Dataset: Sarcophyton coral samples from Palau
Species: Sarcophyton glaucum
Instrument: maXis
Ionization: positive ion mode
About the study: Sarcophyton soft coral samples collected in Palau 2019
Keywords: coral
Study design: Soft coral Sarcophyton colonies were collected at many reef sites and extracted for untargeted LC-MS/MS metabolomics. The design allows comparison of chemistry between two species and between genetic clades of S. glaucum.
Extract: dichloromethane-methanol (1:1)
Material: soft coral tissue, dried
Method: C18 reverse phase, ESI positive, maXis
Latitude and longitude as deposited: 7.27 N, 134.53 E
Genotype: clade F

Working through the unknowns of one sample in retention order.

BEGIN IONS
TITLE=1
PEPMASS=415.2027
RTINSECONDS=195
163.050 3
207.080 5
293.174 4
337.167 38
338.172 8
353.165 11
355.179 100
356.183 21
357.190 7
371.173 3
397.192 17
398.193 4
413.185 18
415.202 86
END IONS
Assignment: Losses from the precursor: H2O to 397.192. Ranked ion formulas (unconfirmed): C26H27N2O3+ 0.82. The first would be C26H26N2O3 as [M+H]+. Under C26H27N2O3+: assigned ions: 397.192 C26H25N2O2+, 355.179 C24H23N2O+, 353.165 C24H21N2O+, 207.080 C15H11O+.

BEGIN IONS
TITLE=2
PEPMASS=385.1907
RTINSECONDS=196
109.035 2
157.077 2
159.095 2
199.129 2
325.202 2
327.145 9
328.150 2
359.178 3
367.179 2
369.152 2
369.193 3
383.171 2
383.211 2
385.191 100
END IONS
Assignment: Ion formula probably C25H25N2O2+. A better scan would help confirm this.

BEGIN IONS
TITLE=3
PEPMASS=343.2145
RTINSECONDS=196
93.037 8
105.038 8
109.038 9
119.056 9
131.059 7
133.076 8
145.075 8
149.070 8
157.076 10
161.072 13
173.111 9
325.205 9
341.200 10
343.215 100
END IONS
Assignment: By mass alone: 157.076 C10H9N2+, 133.076 C8H9N2+.

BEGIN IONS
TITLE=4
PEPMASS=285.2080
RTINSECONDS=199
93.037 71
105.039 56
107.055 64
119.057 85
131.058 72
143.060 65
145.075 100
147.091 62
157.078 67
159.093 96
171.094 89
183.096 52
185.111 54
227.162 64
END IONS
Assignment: Unassigned.

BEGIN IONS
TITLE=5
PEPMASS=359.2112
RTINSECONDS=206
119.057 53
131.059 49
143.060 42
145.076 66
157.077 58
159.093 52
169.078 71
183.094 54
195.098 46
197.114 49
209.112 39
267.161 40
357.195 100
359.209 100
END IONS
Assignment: By mass alone: 145.076 C9H9N2+, 143.060 C9H7N2+.

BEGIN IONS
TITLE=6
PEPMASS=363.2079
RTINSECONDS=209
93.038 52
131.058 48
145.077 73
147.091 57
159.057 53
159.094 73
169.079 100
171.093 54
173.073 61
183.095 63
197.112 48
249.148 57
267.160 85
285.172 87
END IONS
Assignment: By mass alone: 145.077 C9H9N2+.

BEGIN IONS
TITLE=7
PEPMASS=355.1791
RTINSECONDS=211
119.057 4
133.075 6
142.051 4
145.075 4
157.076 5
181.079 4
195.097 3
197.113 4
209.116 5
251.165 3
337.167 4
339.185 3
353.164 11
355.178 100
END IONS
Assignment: Losses from the precursor: H2O to 337.167. By mass alone: 157.076 C10H9N2+.

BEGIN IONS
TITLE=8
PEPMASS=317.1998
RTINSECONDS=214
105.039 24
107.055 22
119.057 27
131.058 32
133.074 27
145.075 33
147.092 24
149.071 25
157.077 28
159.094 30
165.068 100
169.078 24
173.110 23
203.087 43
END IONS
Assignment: By mass alone: 145.075 C9H9N2+.

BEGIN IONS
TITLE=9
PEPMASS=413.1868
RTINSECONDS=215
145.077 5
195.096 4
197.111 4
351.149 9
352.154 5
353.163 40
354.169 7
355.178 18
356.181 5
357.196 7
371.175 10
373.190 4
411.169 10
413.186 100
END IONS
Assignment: Ion formula probably C26H25N2O3+. A better scan would help confirm this.

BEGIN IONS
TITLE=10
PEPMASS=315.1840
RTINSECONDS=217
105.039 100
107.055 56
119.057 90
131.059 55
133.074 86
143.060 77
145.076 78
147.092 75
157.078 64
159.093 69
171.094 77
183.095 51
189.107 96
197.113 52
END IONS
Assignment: By mass alone: 145.076 C9H9N2+.

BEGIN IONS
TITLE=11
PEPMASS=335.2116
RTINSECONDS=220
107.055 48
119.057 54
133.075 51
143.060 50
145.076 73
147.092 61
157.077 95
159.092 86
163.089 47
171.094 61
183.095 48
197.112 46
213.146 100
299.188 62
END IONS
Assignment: By mass alone: 145.076 C9H9N2+, 143.060 C9H7N2+.

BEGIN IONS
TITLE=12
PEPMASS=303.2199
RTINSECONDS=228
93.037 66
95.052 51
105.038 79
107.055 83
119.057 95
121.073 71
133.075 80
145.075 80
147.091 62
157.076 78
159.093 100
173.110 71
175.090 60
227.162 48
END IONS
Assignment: By mass alone: 157.076 C10H9N2+.

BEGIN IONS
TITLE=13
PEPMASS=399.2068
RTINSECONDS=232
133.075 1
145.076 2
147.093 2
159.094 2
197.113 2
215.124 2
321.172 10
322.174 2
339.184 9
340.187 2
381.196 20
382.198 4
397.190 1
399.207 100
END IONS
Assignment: Losses from the precursor: H2O to 381.196. By mass alone: 145.076 C9H9N2+.

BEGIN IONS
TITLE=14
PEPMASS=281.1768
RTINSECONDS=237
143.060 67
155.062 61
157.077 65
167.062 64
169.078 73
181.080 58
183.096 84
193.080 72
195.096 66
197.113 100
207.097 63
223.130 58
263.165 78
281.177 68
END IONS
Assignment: Losses from the precursor: H2O to 263.165.

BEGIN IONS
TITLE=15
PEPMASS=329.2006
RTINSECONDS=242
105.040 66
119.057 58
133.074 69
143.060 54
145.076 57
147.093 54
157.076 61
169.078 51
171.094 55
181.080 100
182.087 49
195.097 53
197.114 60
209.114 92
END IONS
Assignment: By mass alone: 157.076 C10H9N2+, 145.076 C9H9N2+, 143.060 C9H7N2+.
